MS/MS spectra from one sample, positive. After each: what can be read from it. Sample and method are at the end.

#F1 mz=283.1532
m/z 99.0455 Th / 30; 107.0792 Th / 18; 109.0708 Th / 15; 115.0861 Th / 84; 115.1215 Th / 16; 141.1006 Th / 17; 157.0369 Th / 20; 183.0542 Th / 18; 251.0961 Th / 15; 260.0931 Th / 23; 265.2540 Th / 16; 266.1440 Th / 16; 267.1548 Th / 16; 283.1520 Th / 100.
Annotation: Ion formula probably C15H23O5+. This scan alone may not settle the call. Some main peaks are unassigned, so the spectrum may be mixed. It comes off at 2.5 min.

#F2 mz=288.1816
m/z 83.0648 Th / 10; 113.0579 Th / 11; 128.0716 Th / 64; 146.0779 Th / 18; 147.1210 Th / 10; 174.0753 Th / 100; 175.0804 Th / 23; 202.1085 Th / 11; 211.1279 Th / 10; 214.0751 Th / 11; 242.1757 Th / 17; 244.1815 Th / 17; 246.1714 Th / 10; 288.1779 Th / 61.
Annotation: Neutral losses: C2H2O to 246.1714, CH2O2 to 242.1757. Candidate ion formulas, none certain: C14H26NO5+, score 0.73. Top candidate: [M+H]+ of C14H25NO5. If C14H26NO5+: fragment formulas: 246.1714 C12H24NO4+, 242.1757 C13H24NO3+, 202.1085 C9H16NO4+, 174.0753 C7H12NO4+, 128.0716 C6H10NO2+, 113.0579 C6H9O2+. It comes off at 2.6 min.

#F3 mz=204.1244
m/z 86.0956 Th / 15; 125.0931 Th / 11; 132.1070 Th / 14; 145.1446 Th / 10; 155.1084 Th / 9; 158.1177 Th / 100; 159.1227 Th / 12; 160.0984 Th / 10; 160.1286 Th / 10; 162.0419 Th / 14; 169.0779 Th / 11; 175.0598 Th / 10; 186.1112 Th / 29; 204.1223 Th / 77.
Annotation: Composition C9H18NO4+; not identified further. This scan alone may not settle the call. Estimated probability 0.97. It comes off at 2.6 min.
Fragment ions: 86.0956: C5H12N+ (loss of C4H6O4); 158.1177: C8H16NO2+ (loss of CH2O2); 160.0984: C7H14NO3+ (loss of C2H4O); 186.1112: C9H16NO3+ (loss of H2O); 204.1223: C9H18NO4+ (precursor)

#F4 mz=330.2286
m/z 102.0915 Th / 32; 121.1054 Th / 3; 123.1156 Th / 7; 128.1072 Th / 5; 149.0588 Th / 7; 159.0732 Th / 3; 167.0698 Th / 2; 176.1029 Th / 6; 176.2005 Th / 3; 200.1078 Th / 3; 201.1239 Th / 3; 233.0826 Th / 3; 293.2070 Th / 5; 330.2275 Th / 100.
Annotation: C17H32NO5+; most likely C17H31NO5 as [M+H]+. No structure assigned. This scan alone may not settle the call. Estimated probability 0.76. It comes off at 2.6 min.
Fragment ions: 102.0915: C5H12NO+; 123.1156: C9H15+; 128.1072: C7H14NO+; 149.0588: C9H9O2+ (loss of C8H23NO3); 167.0698: C9H11O3+ (loss of C8H21NO2); 330.2275: C17H32NO5+ (precursor)
Candidates for C17H31NO5 [M+H]+, with the chance of each: CCOC(=O)CCC(=O)OC1CC(C)(C)N(CCO)C(C)(C)C1 (in silico) 0.14; none of these 0.86

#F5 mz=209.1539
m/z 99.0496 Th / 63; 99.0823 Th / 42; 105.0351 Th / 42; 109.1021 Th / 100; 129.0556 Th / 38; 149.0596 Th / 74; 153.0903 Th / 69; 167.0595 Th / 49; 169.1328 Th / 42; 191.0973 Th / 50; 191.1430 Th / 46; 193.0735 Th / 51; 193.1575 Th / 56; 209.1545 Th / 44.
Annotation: Composition C13H21O2+; not identified further. Some main peaks are unassigned, so the spectrum may be mixed. It comes off at 2.6 min.

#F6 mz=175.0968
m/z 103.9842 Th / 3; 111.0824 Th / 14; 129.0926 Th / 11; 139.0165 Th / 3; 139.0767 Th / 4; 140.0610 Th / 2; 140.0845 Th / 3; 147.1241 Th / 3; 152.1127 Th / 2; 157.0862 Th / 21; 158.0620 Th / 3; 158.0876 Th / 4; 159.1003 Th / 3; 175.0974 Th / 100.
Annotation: C8H15O4+; most likely C8H14O4 as [M+H]+. No structure assigned. Estimated probability 0.89. It comes off at 2.7 min.
Fragment ions: 111.0824: C7H11O+ (loss of CH2O2 + H2O); 129.0926: C7H13O2+ (loss of CH2O2); 139.0767: C8H11O2+ (loss of 2 H2O); 157.0862: C8H13O3+ (loss of H2O); 175.0974: C8H15O4+ (precursor)
Candidates for C8H14O4 [M+H]+, with the chance of each: Suberic acid, O=C(O)CCCCCCC(=O)O 0.22; none of these 0.78

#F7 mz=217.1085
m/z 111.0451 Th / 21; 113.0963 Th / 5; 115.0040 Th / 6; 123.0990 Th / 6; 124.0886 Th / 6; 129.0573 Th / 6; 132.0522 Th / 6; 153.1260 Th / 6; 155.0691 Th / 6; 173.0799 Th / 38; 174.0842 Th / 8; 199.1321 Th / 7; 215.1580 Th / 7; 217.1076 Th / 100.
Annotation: Composition C10H17O5+; not identified further. This scan alone may not settle the call. It comes off at 2.7 min.

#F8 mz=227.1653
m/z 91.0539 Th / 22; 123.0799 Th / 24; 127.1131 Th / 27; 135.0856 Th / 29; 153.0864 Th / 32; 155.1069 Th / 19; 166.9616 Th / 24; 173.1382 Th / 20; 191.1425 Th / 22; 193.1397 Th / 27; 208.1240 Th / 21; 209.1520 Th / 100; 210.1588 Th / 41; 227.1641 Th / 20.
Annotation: Ion formula probably C13H23O3+. Some main peaks are unassigned, so the spectrum may be mixed. It comes off at 2.7 min.

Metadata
Source: Homo sapiens
Acquired on: maXis
Method: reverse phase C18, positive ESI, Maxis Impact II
Time: Week 11
Material: skin swab, armpit
Clinical group: healthy
Study: Lululemon clothes study
Accession: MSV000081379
